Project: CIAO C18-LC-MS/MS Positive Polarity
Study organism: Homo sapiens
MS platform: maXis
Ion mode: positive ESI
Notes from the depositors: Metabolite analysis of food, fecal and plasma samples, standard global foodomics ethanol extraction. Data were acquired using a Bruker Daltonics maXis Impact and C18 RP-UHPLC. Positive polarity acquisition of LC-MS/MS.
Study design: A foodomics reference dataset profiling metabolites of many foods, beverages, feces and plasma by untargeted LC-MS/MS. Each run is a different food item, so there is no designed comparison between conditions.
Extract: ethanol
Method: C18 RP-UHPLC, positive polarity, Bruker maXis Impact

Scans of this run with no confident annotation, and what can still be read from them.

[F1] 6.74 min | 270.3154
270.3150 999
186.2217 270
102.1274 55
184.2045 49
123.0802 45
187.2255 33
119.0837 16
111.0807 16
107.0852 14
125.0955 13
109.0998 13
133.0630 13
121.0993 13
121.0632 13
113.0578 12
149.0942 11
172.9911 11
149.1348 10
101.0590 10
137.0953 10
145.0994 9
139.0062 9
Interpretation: Composition C18H40N+; not identified further. This scan alone may not settle the call.
Fragment ions: 102.1274 C6H16N+ loss of C12H24; 186.2217 C12H28N+ loss of C6H12; 270.3150 C18H40N+ precursor

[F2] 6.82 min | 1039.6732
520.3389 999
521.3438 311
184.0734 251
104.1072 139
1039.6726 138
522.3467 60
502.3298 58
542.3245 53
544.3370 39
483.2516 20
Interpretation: Ion formula probably C52H101N2O14P2+. Much of the strong signal is not assigned to this ion.

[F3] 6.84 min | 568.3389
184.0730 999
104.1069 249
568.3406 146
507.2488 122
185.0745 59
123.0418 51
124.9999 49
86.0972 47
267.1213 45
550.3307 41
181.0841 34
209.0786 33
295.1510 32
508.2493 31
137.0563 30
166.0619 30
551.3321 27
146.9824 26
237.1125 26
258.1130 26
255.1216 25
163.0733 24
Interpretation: Likely the lipid LPC 22:6 (C30H50NO7P, [M+H]+).
Fragment ions: 86.0972 C5H12N+; 104.1069 C5H14NO+; 124.9999 C2H6O4P+; 184.0730 C5H15NO4P+; 550.3307 C30H49NO6P+ loss of H2O; 568.3406 C30H51NO7P+ precursor

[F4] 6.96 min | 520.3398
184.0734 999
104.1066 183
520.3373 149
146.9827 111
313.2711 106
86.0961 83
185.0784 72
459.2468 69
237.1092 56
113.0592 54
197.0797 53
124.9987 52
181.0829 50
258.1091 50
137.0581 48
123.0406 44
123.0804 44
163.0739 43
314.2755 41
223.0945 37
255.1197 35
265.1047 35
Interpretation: Tentatively the lipid LPC 18:2 (C26H50NO7P, [M+H]+).
Fragment ions: 86.0961 C5H12N+; 104.1066 C5H14NO+; 113.0592 C6H9O2+; 124.9987 C2H6O4P+; 184.0734 C5H15NO4P+; 258.1091 C8H21NO6P+; 520.3373 C26H51NO7P+ precursor

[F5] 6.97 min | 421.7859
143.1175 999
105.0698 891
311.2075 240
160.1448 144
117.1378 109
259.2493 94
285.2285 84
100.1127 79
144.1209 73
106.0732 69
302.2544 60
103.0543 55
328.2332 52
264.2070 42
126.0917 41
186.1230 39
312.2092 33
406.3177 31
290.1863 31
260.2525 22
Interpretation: By mass alone: 160.1448 C7H18N3O+, 143.1175 C7H15N2O+, 117.1378 C6H17N2+, 105.0698 C8H9+, 103.0543 C8H7+. No confident formula. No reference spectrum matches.

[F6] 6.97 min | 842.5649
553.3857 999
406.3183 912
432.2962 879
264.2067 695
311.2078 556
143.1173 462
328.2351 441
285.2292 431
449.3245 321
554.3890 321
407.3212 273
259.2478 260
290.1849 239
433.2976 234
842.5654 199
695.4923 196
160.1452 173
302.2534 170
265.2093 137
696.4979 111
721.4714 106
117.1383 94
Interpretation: By mass alone: 117.1383 C6H17N2+. No confident formula. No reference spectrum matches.

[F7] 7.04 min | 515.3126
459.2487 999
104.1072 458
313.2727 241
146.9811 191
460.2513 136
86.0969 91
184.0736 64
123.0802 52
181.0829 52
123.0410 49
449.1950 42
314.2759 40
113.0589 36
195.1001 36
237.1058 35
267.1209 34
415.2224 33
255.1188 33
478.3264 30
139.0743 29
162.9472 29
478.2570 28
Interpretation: Losses from the precursor: C4H8 to 459.2487. By mass alone: 104.1072 C5H14NO+, 86.0969 C5H12N+. Commonly read as 104.1072 (choline), though other structures fit. No confident formula. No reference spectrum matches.

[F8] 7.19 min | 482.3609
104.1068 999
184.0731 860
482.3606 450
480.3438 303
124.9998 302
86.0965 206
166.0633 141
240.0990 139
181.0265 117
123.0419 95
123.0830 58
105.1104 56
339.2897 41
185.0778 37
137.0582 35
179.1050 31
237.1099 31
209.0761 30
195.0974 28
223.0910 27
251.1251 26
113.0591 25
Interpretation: Likely the lipid LPC O-16:0 (C24H52NO6P, [M+H]+).
Fragment ions: 86.0965 C5H12N+; 104.1068 C5H14NO+; 124.9998 C2H6O4P+; 166.0633 C5H13NO3P+; 181.0265 C5H10O5P+; 184.0731 C5H15NO4P+; 240.0990 C8H19NO5P+; 339.2897 C21H39O3+ loss of C3H14NO3P; 482.3606 C24H53NO6P+ precursor

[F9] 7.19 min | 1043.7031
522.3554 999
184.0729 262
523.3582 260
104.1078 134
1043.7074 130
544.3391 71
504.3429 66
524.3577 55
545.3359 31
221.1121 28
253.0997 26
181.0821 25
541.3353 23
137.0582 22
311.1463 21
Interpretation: Composition C52H105N2O14P2+; not identified further. Much of the strong signal is not assigned to this ion.

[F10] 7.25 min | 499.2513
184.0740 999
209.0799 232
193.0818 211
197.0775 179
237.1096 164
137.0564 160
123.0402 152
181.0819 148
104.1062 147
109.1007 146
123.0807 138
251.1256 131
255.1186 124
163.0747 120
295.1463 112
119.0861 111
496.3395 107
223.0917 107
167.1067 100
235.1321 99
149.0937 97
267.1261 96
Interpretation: By mass alone: 119.0861 C9H11+, 109.1007 C8H13+, 104.1062 C5H14NO+. No confident formula. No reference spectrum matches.

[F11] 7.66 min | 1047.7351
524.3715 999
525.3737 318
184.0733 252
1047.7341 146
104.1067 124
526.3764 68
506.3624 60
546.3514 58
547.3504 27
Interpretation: Composition C52H109N2O14P2+; not identified further. Much of the strong signal is not assigned to this ion.

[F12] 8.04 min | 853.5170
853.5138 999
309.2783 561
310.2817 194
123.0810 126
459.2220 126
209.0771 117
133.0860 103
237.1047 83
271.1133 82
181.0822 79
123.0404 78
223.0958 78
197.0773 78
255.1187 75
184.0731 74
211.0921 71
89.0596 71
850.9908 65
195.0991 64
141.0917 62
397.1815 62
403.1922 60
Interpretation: By mass alone: 133.0860 C6H13O3+, 89.0596 C4H9O2+. Commonly read as 133.0860 (polyethylene glycol unit), though other structures fit. No confident formula. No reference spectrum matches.

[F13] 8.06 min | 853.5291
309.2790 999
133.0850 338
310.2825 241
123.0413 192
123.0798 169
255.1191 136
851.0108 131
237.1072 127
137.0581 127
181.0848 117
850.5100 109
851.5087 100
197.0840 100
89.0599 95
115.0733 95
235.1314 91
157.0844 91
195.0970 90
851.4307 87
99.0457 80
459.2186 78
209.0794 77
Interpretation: By mass alone: 89.0599 C4H9O2+. No confident formula. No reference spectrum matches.

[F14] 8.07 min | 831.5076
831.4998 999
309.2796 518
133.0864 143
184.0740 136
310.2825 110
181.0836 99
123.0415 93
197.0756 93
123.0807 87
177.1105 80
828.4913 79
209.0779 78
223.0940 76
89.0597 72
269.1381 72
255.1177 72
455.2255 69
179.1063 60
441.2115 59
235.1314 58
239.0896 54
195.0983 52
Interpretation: By mass alone: 133.0864 C6H13O3+, 89.0597 C4H9O2+. Commonly read as 133.0864 (polyethylene glycol unit), though other structures fit. No confident formula. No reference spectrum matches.

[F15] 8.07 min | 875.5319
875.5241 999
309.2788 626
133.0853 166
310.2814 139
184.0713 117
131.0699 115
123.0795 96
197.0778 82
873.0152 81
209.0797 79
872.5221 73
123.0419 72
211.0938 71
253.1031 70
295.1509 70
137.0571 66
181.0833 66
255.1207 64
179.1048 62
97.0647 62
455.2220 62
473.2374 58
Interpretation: By mass alone: 97.0647 C6H9O+. No confident formula. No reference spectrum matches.

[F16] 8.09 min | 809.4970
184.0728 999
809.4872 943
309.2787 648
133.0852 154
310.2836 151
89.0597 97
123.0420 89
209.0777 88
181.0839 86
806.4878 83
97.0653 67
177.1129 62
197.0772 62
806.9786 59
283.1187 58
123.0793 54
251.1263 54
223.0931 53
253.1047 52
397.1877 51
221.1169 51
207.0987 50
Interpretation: By mass alone: 97.0653 C6H9O+, 89.0597 C4H9O2+. No confident formula. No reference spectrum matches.

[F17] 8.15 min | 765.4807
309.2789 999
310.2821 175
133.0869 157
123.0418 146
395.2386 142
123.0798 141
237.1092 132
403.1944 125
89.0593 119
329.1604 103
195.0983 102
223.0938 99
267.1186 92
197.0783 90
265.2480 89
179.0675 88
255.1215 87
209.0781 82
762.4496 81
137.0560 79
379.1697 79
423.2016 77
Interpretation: Ion formula probably C46H66N2NaO6+. Another ion of the same compound would help confirm this.
Fragment ions: 179.0675 C8H12NaO3+; 309.2789 C20H37O2+; 379.1697 C27H23O2+; 395.2386 C20H36NaO6+

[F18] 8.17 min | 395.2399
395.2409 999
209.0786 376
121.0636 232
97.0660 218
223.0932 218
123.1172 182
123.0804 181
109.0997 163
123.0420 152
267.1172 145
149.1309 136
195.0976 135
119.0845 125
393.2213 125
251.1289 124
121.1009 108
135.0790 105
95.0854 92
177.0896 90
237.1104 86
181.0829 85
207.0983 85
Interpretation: Ion formula probably C20H36NaO6+. This scan alone may not settle the call.
Fragment ions: 95.0854 C7H11+; 119.0845 C9H11+; 121.1009 C9H13+; 123.1172 C9H15+; 207.0983 C10H16NaO3+ loss of C10H20O3; 395.2409 C20H36NaO6+ precursor

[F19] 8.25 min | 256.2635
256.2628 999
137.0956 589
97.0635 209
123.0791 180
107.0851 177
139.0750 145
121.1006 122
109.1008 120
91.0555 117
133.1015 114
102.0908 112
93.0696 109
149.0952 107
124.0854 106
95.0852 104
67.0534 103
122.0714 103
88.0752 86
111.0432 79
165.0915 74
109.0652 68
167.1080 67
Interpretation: Composition C16H34NO+; not identified further.

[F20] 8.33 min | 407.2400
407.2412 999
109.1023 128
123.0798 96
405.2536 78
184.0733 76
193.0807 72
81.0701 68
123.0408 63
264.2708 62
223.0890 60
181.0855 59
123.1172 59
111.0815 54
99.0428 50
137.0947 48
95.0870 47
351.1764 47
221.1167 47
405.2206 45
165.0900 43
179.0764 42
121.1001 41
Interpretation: Losses from the precursor: C4H8 to 351.1764. By mass alone: 123.1172 C9H15+, 81.0701 C6H9+. No confident formula. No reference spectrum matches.

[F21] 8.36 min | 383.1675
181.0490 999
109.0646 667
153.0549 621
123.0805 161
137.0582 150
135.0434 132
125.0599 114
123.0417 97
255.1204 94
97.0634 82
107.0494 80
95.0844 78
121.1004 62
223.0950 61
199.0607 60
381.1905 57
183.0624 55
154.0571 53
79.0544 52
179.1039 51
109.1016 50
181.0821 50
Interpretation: By mass alone: 153.0549 C8H9O3+, 125.0599 C7H9O2+, 121.1004 C9H13+, 109.1016 C8H13+, 109.0646 C7H9O+, 107.0494 C7H7O+, 79.0544 C6H7+. No confident formula. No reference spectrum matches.

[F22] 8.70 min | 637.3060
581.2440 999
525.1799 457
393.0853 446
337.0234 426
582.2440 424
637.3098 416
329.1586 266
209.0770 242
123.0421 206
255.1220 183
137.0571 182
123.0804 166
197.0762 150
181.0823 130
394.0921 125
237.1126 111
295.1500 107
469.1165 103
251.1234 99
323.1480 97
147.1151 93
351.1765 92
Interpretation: Losses from the precursor: C4H8 to 581.2440. No confident formula. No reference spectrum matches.
